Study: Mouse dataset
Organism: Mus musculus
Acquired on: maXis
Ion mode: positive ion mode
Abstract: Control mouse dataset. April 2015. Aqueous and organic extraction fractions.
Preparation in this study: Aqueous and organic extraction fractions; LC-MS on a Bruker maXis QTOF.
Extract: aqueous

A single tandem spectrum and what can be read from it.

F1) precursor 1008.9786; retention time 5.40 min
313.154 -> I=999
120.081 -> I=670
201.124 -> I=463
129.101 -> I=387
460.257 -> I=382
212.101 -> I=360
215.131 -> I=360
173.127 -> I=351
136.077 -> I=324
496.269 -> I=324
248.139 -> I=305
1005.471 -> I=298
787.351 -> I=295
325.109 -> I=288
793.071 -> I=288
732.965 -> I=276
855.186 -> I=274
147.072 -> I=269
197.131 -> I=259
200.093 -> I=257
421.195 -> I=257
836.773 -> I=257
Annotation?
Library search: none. No formula scored well.
